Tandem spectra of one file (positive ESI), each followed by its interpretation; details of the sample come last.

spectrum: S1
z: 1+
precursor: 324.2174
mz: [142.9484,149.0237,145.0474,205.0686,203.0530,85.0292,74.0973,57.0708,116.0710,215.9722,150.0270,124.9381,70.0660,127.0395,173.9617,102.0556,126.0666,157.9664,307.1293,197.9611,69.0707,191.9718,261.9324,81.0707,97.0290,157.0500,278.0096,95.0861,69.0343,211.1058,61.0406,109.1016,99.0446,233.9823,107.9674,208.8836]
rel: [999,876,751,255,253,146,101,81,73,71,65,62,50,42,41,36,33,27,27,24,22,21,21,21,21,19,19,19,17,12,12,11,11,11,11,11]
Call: Low-mass fragments fit 116.0710 C5H10NO2+, 85.0292 C4H5O2+, 74.0973 C4H12N+, 70.0660 C4H8N+, 57.0708 C4H9+. It comes off at 349 s.

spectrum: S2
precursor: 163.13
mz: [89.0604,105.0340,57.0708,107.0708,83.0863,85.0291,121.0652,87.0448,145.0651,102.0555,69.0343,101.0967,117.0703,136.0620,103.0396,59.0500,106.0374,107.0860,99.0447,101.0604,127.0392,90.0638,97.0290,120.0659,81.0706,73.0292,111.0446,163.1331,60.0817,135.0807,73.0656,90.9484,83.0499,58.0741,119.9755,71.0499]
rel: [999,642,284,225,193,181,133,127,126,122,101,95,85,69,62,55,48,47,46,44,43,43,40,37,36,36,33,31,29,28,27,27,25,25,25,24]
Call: Unknown. It comes off at 344 s.

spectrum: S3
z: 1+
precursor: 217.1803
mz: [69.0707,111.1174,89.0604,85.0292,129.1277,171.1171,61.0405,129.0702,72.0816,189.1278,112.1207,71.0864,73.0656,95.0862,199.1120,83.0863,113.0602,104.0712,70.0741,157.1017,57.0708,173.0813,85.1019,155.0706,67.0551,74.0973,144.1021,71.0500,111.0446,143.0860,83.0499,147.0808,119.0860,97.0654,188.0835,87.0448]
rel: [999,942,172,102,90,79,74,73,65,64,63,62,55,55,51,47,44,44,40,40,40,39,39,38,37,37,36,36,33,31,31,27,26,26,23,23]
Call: Low-mass fragments fit 129.1277 C8H17O+, 111.1174 C8H15+, 89.0604 C4H9O2+, 73.0656 C4H9O+, 71.0864 C5H11+, 69.0707 C5H9+. It comes off at 348 s.

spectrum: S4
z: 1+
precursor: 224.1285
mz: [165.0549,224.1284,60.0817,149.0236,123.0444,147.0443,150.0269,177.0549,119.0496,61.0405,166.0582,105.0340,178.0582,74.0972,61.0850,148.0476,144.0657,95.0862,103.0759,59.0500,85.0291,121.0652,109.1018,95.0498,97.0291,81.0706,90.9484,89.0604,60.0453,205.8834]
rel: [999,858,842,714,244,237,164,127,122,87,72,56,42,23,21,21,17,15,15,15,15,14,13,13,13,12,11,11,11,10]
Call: Low-mass fragments fit 123.0444 C7H7O2+, 60.0817 C3H10N+. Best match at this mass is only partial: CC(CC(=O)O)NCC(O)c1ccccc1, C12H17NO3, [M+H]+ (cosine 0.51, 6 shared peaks). It comes off at 348 s.

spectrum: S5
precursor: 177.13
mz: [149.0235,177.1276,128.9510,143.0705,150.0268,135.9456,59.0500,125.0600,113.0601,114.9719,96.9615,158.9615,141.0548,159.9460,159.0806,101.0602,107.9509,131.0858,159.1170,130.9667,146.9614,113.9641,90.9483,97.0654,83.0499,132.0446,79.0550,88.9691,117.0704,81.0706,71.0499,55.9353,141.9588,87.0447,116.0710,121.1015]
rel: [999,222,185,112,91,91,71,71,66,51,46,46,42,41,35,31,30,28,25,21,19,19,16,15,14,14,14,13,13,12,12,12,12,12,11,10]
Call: Low-mass fragments fit 59.0500 C3H7O+. It comes off at 345 s.

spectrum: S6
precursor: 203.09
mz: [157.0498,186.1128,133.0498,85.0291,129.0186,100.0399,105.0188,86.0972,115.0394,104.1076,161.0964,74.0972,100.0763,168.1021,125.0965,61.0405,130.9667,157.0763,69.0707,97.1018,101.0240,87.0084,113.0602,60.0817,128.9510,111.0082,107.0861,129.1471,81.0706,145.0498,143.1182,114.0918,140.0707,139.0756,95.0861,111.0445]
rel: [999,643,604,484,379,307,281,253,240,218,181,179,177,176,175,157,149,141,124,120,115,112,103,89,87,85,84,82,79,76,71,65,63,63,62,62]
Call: Low-mass fragments fit 125.0965 C8H13O+, 115.0394 C5H7O3+, 113.0602 C6H9O2+, 111.0445 C6H7O2+, 105.0188 C3H5O4+, 100.0763 C5H10NO+, 60.0817 C3H10N+. It comes off at 345 s.

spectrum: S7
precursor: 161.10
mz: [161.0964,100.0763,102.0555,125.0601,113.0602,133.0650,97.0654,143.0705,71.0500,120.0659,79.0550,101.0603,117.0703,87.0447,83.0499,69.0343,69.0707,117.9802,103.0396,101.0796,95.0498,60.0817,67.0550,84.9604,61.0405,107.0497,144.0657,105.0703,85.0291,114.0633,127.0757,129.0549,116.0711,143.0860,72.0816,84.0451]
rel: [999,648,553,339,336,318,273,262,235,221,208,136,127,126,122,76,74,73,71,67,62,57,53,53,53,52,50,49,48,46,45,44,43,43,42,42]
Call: Low-mass fragments fit 71.0500 C4H7O+, 69.0707 C5H9+. It comes off at 346 s.

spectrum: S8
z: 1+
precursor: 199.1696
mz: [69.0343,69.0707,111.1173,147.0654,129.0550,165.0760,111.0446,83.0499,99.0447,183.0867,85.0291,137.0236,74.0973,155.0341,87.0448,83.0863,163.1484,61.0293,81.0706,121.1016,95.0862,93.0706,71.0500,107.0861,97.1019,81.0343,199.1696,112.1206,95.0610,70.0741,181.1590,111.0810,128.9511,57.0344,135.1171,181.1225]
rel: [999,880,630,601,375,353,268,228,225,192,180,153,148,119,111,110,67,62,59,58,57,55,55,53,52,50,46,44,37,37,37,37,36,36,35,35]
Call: Low-mass fragments fit 111.1173 C8H15+, 99.0447 C5H7O2+, 97.1019 C7H13+, 95.0862 C7H11+, 87.0448 C4H7O2+, 85.0291 C4H5O2+, 83.0863 C6H11+, 83.0499 C5H7O+, 81.0706 C6H9+, 71.0500 C4H7O+, 69.0707 C5H9+, 69.0343 C4H5O+, 61.0293 C2H5O2+. It comes off at 344 s.

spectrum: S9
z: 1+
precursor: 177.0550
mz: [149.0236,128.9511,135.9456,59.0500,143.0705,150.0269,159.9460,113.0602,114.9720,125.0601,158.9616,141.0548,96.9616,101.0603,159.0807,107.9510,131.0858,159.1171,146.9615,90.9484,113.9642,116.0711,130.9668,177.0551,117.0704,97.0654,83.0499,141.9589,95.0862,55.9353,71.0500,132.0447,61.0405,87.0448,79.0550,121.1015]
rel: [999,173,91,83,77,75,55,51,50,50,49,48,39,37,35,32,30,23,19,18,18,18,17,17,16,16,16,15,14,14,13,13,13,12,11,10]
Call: Low-mass fragments fit 113.0602 C6H9O2+, 59.0500 C3H7O+. It comes off at 348 s.

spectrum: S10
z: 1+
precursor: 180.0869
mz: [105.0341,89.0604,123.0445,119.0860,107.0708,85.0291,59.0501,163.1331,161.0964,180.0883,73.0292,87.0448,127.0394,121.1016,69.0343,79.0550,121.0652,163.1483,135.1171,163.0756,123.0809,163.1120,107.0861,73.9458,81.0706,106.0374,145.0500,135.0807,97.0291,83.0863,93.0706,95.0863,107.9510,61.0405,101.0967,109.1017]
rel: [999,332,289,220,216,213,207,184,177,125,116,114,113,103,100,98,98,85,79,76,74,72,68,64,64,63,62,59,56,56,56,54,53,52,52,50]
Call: Low-mass fragments fit 107.0708 C4H11O3+, 101.0967 C6H13O+, 89.0604 C4H9O2+, 87.0448 C4H7O2+, 79.0550 C6H7+, 73.0292 C3H5O2+, 59.0501 C3H7O+. It comes off at 344 s.

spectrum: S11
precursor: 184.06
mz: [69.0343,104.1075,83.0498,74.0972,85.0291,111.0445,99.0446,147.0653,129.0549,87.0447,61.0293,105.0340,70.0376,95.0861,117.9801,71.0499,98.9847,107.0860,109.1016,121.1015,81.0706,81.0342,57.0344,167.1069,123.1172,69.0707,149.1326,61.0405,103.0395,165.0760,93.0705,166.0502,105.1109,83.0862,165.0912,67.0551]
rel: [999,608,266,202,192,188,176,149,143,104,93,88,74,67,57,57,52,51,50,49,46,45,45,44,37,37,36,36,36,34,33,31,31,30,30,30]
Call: Low-mass fragments fit 111.0445 C6H7O2+, 99.0446 C5H7O2+, 87.0447 C4H7O2+, 85.0291 C4H5O2+, 83.0498 C5H7O+, 71.0499 C4H7O+, 69.0343 C4H5O+, 61.0293 C2H5O2+. It comes off at 343 s.

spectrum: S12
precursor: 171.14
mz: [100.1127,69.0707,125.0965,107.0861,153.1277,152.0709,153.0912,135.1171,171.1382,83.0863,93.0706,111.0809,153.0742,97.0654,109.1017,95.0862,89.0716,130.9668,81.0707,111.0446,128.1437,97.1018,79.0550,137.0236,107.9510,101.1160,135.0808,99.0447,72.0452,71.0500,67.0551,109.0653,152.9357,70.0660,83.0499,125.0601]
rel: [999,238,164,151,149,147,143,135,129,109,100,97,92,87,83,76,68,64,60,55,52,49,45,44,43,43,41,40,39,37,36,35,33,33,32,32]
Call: Low-mass fragments fit 125.0965 C8H13O+, 111.0809 C7H11O+, 109.1017 C8H13+, 97.0654 C6H9O+, 95.0862 C7H11+, 83.0863 C6H11+, 81.0707 C6H9+, 69.0707 C5H9+. It comes off at 347 s.

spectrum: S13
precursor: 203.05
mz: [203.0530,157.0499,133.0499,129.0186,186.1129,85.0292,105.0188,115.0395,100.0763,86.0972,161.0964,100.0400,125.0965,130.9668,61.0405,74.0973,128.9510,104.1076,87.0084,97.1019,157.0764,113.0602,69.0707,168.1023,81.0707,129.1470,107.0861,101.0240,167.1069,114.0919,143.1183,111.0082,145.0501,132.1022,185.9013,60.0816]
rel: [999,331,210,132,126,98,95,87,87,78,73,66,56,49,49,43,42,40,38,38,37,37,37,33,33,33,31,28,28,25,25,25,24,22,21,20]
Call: Low-mass fragments fit 157.0764 C10H9N2+, 115.0395 C5H7O3+, 113.0602 C6H9O2+, 111.0082 C5H3O3+, 101.0240 C4H5O3+, 100.0763 C5H10NO+, 100.0400 C4H6NO2+, 87.0084 C3H3O3+, 85.0292 C4H5O2+, 81.0707 C6H9+, 69.0707 C5H9+, 60.0816 C3H10N+. It comes off at 346 s.

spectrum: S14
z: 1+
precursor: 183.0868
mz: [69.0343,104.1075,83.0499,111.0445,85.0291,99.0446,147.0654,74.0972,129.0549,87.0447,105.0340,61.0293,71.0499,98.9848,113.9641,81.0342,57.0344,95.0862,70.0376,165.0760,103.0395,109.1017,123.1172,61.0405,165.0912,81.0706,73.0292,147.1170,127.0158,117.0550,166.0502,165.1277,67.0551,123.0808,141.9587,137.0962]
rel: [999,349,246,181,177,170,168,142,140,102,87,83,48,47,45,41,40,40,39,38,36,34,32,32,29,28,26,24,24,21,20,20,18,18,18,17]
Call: Low-mass fragments fit 104.1075 C5H14NO+, 61.0293 C2H5O2+. It comes off at 347 s.

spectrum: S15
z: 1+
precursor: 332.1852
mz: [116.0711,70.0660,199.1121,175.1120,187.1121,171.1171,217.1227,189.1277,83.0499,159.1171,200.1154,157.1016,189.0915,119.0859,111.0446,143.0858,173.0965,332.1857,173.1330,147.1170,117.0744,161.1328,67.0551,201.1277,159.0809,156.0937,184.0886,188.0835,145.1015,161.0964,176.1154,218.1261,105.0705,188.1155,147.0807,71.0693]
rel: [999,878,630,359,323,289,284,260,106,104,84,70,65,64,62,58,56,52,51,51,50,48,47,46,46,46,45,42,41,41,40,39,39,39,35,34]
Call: Low-mass fragments fit 171.1171 C13H15+, 159.1171 C12H15+, 157.1016 C12H13+, 147.1170 C11H15+, 143.0858 C11H11+, 119.0859 C9H11+, 116.0711 C5H10NO2+, 111.0446 C6H7O2+, 83.0499 C5H7O+, 70.0660 C4H8N+. It comes off at 347 s.

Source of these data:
Sample origin: Aspergillus aculeatus
Instrument: Q Exactive
Title: FAC-MS A terreus
Keywords: FAC-MS
